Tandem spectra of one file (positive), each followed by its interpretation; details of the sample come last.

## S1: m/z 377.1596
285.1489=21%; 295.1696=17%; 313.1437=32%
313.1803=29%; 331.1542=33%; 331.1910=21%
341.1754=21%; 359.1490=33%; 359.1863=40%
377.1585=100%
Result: The ion is C20H25O7+. tR 6.7 min.
Peaks:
377.1585: precursor
359.1490: C20H23O6+ (H2O lost)
331.1542: C19H23O5+ (CH2O2 lost)
313.1437: C19H21O4+ (CH2O2 + H2O lost)
285.1489: C18H21O3+ (C2H4O4 lost)

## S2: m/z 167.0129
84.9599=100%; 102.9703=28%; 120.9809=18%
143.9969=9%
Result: Reads as inorganic or metal-containing ion. tR 7.4 min.

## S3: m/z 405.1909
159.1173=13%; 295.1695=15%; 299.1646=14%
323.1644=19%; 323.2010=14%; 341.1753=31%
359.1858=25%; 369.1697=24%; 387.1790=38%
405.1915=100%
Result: Ion C22H29O7+, likely [M+H]+ of C22H28O7; structure open. tR 7.4 min.
Peaks:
405.1915: precursor
369.1697: C22H25O5+ (2 H2O lost)
359.1858: C21H27O5+ (CH2O2 lost)
341.1753: C21H25O4+ (CH2O2 + H2O lost)
323.1644: C21H23O3+ (CH6O4 lost)
299.1646: C19H23O3+
295.1695: C20H23O2+
159.1173: C12H15+

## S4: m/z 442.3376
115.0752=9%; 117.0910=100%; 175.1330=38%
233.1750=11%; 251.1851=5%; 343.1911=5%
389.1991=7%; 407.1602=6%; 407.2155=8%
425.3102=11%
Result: [M+NH4]+ of C21H44O8, probably PPG (7), CC(O)COC(C)COC(C)COC(C)COC(C)COC(C)COC(C)CO. Likely class: Organooxygen compounds. tR 7.0 min.
Peaks:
425.3102: C21H45O8+ (NH3 lost)
251.1851: C12H27O5+
233.1750: C12H25O4+
175.1330: C9H19O3+
117.0910: C6H13O2+
115.0752: C6H11O2+
Ranked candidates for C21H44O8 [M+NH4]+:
PPG (7), CC(O)COC(C)COC(C)COC(C)COC(C)COC(C)COC(C)CO 72%
CC(O)COCC(C)OCC(C)OCC(C)OCC(C)OCC(C)OCC(C)O 4%
none of these 24%

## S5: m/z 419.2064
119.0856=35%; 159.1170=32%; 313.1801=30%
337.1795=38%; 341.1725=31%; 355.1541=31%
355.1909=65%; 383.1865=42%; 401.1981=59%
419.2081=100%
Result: Ion C23H31O7+, likely [M+H]+ of C23H30O7; structure open. tR 7.0 min.
Peaks:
419.2081: precursor
383.1865: C23H27O5+ (2 H2O lost)
355.1909: C22H27O4+ (CH2O2 + H2O lost)
355.1541: C21H23O5+ (C2H8O2 lost)
337.1795: C22H25O3+ (CH6O4 lost)
313.1801: C20H25O3+
159.1170: C12H15+
119.0856: C9H11+

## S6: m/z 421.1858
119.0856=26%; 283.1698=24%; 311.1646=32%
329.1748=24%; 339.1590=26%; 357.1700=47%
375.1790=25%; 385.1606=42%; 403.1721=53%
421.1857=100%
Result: Ion C22H29O8+, likely [M+H]+ of C22H28O8; structure open. tR 6.7 min.
Peaks:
421.1857: precursor
357.1700: C21H25O5+ (CH2O2 + H2O lost)
339.1590: C21H23O4+ (CH6O4 lost)
329.1748: C20H25O4+ (C2H4O4 lost)
311.1646: C20H23O3+
283.1698: C19H23O2+
119.0856: C9H11+
Ranked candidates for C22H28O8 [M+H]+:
CC1CC12C(=O)C1=C(C(=O)C2O)C2(C)CCCC(C)(CC(=O)O)C2C(O)C1OC=O 10%
none of these 90%

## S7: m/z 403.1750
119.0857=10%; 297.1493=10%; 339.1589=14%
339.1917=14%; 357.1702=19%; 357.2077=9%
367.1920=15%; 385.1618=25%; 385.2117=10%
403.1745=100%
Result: Ion formula probably C22H27O7+. This scan alone may not settle the call. tR 6.7 min.
Peaks:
403.1745: precursor
357.1702: C21H25O5+ (CH2O2 lost)
339.1589: C21H23O4+ (CH2O2 + H2O lost)
297.1493: C19H21O3+
119.0857: C9H11+

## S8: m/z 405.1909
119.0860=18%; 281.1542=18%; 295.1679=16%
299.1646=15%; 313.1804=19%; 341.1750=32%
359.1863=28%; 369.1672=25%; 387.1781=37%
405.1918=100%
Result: Ion C22H29O7+, likely [M+H]+ of C22H28O7; structure open. tR 7.3 min.
Peaks:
405.1918: precursor
359.1863: C21H27O5+ (CH2O2 lost)
341.1750: C21H25O4+ (CH2O2 + H2O lost)
313.1804: C20H25O3+ (C2H4O4 lost)
299.1646: C19H23O3+
281.1542: C19H21O2+
119.0860: C9H11+

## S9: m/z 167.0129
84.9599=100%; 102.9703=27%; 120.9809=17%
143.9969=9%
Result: Reads as inorganic or metal-containing ion. tR 7.2 min.

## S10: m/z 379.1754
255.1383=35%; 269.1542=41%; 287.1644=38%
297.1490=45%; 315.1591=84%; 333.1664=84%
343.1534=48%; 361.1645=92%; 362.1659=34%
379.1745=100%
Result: Ion C20H27O7+, likely [M+H]+ of C20H26O7; structure open. tR 6.9 min.
Peaks:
379.1745: precursor
361.1645: C20H25O6+ (H2O lost)
343.1534: C20H23O5+ (2 H2O lost)
315.1591: C19H23O4+ (CH2O2 + H2O lost)
297.1490: C19H21O3+ (CH6O4 lost)
287.1644: C18H23O3+ (C2H4O4 lost)
269.1542: C18H21O2+
255.1383: C17H19O2+

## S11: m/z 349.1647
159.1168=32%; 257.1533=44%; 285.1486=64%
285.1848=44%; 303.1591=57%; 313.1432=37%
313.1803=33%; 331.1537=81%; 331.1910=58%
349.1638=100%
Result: Ion C19H25O6+, likely [M+H]+ of C19H24O6; structure open. tR 7.1 min.
Peaks:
349.1638: precursor
331.1537: C19H23O5+ (H2O lost)
313.1432: C19H21O4+ (2 H2O lost)
303.1591: C18H23O4+ (CH2O2 lost)
285.1486: C18H21O3+ (CH2O2 + H2O lost)
257.1533: C17H21O2+ (C2H4O4 lost)
159.1168: C12H15+

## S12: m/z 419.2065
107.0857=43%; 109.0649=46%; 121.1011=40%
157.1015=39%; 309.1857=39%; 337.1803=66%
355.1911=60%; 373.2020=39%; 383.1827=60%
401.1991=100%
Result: Ion C23H31O7+, likely [M+H]+ of C23H30O7; structure open. tR 7.2 min.
Peaks:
373.2020: C22H29O5+ (CH2O2 lost)
355.1911: C22H27O4+ (CH2O2 + H2O lost)
337.1803: C22H25O3+ (CH6O4 lost)
309.1857: C21H25O2+
157.1015: C12H13+
121.1011: C9H13+
109.0649: C7H9O+
107.0857: C8H11+

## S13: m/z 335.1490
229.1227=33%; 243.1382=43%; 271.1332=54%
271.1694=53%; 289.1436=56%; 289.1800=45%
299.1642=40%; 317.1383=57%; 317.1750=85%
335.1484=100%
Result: Ion C18H23O6+, likely [M+H]+ of C18H22O6; structure open. tR 6.6 min.
Peaks:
335.1484: precursor
317.1383: C18H21O5+ (H2O lost)
289.1436: C17H21O4+ (CH2O2 lost)
271.1332: C17H19O3+ (CH2O2 + H2O lost)
243.1382: C16H19O2+ (C2H4O4 lost)
229.1227: C15H17O2+

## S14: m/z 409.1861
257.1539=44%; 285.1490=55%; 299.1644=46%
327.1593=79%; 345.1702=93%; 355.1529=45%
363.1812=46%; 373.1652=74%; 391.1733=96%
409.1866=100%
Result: Ion C21H29O8+, likely [M+H]+ of C21H28O8; structure open. Likely class: Prenol lipids. tR 6.6 min.
Peaks:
409.1866: precursor
373.1652: C21H25O6+ (2 H2O lost)
363.1812: C20H27O6+ (CH2O2 lost)
345.1702: C20H25O5+ (CH2O2 + H2O lost)
327.1593: C20H23O4+ (CH6O4 lost)
299.1644: C19H23O3+
285.1490: C18H21O3+
257.1539: C17H21O2+

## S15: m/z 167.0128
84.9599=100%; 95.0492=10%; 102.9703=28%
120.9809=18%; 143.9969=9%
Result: Reads as inorganic or metal-containing ion. tR 6.9 min.

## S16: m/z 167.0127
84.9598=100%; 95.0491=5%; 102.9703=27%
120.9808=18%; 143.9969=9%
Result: Reads as inorganic or metal-containing ion. tR 7.0 min.

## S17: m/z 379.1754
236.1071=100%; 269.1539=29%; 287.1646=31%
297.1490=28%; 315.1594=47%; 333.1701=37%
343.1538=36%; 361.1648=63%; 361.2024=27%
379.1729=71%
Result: Precursor loses H2O to 361.1648, 2 H2O to 343.1538, CH2O2 to 333.1701, CH2O2 + H2O to 315.1594. tR 7.3 min.

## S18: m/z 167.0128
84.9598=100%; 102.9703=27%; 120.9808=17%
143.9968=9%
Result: Reads as inorganic or metal-containing ion. tR 7.1 min.

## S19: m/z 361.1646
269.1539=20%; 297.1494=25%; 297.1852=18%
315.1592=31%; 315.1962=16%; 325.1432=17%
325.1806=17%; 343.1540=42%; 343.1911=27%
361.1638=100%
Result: Ion formula probably C20H25O6+. tR 7.4 min.
Peaks:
361.1638: precursor
343.1540: C20H23O5+ (H2O lost)
325.1432: C20H21O4+ (2 H2O lost)
315.1592: C19H23O4+ (CH2O2 lost)
297.1494: C19H21O3+ (CH2O2 + H2O lost)
269.1539: C18H21O2+ (C2H4O4 lost)

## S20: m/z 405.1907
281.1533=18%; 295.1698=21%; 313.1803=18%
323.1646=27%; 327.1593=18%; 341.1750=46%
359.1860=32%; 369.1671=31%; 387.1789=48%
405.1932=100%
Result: Ion C22H29O7+, likely [M+H]+ of C22H28O7; structure open. tR 7.0 min.
Peaks:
405.1932: precursor
359.1860: C21H27O5+ (CH2O2 lost)
341.1750: C21H25O4+ (CH2O2 + H2O lost)
327.1593: C20H23O4+ (C2H6O3 lost)
323.1646: C21H23O3+ (CH6O4 lost)
313.1803: C20H25O3+ (C2H4O4 lost)
295.1698: C20H23O2+
281.1533: C19H21O2+

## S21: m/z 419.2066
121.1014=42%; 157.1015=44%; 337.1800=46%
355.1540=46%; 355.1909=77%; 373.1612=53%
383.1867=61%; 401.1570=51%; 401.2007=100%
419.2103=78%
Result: The ion is C23H31O7+. This scan alone may not settle the call. tR 6.8 min.
Peaks:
419.2103: precursor
383.1867: C23H27O5+ (2 H2O lost)
355.1909: C22H27O4+ (CH2O2 + H2O lost)
355.1540: C21H23O5+ (C2H8O2 lost)
337.1800: C22H25O3+ (CH6O4 lost)
157.1015: C12H13+
121.1014: C9H13+

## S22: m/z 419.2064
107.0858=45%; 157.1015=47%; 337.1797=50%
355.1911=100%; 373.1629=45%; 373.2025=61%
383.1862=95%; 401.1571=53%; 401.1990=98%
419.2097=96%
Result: Ion C23H31O7+, likely [M+H]+ of C23H30O7; structure open. tR 6.9 min.
Peaks:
419.2097: precursor
383.1862: C23H27O5+ (2 H2O lost)
355.1911: C22H27O4+ (CH2O2 + H2O lost)
337.1797: C22H25O3+ (CH6O4 lost)
157.1015: C12H13+
107.0858: C8H11+

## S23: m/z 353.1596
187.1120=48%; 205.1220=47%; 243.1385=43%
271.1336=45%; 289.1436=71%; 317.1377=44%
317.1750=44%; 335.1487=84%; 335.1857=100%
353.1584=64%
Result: Ion C18H25O7+, likely [M+H]+ of C18H24O7; structure open. tR 6.6 min.
Peaks:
353.1584: precursor
335.1487: C18H23O6+ (H2O lost)
317.1377: C18H21O5+ (2 H2O lost)
289.1436: C17H21O4+ (CH2O2 + H2O lost)
271.1336: C17H19O3+ (CH6O4 lost)
243.1385: C16H19O2+
205.1220: C13H17O2+
187.1120: C13H15O+

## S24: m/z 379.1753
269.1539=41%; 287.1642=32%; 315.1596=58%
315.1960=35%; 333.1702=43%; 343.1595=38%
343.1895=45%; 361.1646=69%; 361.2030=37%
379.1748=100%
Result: Ion C20H27O7+, likely [M+H]+ of C20H26O7; structure open. tR 7.5 min.
Peaks:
379.1748: precursor
361.1646: C20H25O6+ (H2O lost)
333.1702: C19H25O5+ (CH2O2 lost)
315.1596: C19H23O4+ (CH2O2 + H2O lost)
287.1642: C18H23O3+ (C2H4O4 lost)
269.1539: C18H21O2+

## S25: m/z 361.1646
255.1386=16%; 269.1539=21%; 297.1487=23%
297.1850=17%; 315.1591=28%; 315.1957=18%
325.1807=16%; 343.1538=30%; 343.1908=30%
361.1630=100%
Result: Ion C20H25O6+, likely [M+H]+ of C20H24O6; structure open. tR 7.5 min.
Peaks:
361.1630: precursor
343.1538: C20H23O5+ (H2O lost)
315.1591: C19H23O4+ (CH2O2 lost)
297.1487: C19H21O3+ (CH2O2 + H2O lost)
269.1539: C18H21O2+ (C2H4O4 lost)
255.1386: C17H19O2+

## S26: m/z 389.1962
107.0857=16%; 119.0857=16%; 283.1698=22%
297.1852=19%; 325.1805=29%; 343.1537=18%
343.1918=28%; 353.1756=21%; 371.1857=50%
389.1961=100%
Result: Ion C22H29O6+, likely [M+H]+ of C22H28O6; structure open. tR 7.3 min.
Peaks:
389.1961: precursor
371.1857: C22H27O5+ (H2O lost)
353.1756: C22H25O4+ (2 H2O lost)
343.1537: C20H23O5+ (C2H6O lost)
325.1805: C21H25O3+ (CH2O2 + H2O lost)
297.1852: C20H25O2+ (C2H4O4 lost)
283.1698: C19H23O2+
119.0857: C9H11+
107.0857: C8H11+

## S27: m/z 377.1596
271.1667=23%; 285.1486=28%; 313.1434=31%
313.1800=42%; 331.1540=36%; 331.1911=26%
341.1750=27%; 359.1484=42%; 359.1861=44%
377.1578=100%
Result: The ion is C20H25O7+. tR 6.9 min.
Peaks:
377.1578: precursor
359.1484: C20H23O6+ (H2O lost)
331.1540: C19H23O5+ (CH2O2 lost)
313.1434: C19H21O4+ (CH2O2 + H2O lost)
285.1486: C18H21O3+ (C2H4O4 lost)

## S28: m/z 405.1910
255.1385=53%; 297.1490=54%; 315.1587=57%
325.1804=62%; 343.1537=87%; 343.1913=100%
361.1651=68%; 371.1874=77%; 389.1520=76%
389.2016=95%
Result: Ion C22H29O7+, likely [M+H]+ of C22H28O7; structure open. tR 6.8 min.
Peaks:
361.1651: C20H25O6+ (C2H4O lost)
343.1913: C21H27O4+ (CH2O3 lost)
343.1537: C20H23O5+ (C2H6O2 lost)
325.1804: C21H25O3+ (CH4O4 lost)
315.1587: C19H23O4+ (C3H6O3 lost)
297.1490: C19H21O3+
255.1385: C17H19O2+

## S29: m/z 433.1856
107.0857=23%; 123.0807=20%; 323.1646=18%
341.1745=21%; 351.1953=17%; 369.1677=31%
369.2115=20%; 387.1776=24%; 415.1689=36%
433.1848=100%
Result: Ion C23H29O8+, likely [M+H]+ of C23H28O8; structure open. This scan alone may not settle the call. tR 6.6 min.
Peaks:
433.1848: precursor
341.1745: C21H25O4+ (C2H4O4 lost)
323.1646: C21H23O3+
123.0807: C8H11O+
107.0857: C8H11+
Ranked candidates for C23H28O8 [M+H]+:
CC1(C)OC(=O)C=CC2(C)C1CC(=O)C1(C)C2CCC2(C)C(C(=O)O)OC(=O)C3OC321 7%
COC(=O)C1=CCC23CCC(C(C)(C=CC=C(C)C(=O)O)OC2=O)C3(C(=O)OC)CC1 4%
none of these 89%

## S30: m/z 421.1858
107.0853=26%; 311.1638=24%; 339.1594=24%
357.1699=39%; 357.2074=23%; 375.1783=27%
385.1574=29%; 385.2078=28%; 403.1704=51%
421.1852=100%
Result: Ion C22H29O8+, likely [M+H]+ of C22H28O8; structure open. tR 6.8 min.
Peaks:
421.1852: precursor
357.1699: C21H25O5+ (CH2O2 + H2O lost)
339.1594: C21H23O4+ (CH6O4 lost)
311.1638: C20H23O3+
107.0853: C8H11+
Ranked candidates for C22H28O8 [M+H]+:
CC1CC12C(=O)C1=C(C(=O)C2O)C2(C)CCCC(C)(CC(=O)O)C2C(O)C1OC=O 10%
none of these 90%

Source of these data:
Source given for the study: environmental samples
MS platform: Q Exactive
This injection: extract: solid phase extraction (PPL), methanol; method: C18 reverse phase, Q Exactive, positive ESI; setting: AMZ; material: dissolved organic matter from seawater (PPL extract); latitude and longitude as deposited: 18.50 N, 108.50 W
Project: Lab ETNP 2017 and 2018
Tags: DOM, marine metabolomes
Repository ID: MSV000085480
